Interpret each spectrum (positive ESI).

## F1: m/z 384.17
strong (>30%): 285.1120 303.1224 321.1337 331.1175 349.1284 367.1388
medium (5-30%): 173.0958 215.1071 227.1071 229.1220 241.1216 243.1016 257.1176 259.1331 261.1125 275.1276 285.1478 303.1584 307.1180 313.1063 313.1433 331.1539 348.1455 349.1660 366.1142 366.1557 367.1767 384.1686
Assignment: Likely metal adduct ion. tR 4.2 min.

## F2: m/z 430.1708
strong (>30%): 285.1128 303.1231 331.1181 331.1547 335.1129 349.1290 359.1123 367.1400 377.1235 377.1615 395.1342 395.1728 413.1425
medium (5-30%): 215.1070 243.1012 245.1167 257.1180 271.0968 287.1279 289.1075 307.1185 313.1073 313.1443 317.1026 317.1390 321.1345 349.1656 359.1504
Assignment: Unknown. tR 4.2 min.

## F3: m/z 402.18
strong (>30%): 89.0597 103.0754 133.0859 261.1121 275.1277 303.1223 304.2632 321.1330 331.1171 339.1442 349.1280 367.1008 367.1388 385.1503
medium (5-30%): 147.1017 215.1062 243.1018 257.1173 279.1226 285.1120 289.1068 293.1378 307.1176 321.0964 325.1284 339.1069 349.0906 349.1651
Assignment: Reads as calcium adduct ion (CaC17H32NO7+). This scan alone may not settle the call. tR 4.2 min.

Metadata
Source given for the study: environmental samples
Instrument: Q Exactive
Study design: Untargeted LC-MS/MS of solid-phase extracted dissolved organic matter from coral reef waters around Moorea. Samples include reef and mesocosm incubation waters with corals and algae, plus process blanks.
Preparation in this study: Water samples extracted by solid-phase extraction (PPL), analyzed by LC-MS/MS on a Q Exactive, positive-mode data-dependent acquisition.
Setting: coral reef, Moorea
Extract: solid-phase extraction (PPL)
Material: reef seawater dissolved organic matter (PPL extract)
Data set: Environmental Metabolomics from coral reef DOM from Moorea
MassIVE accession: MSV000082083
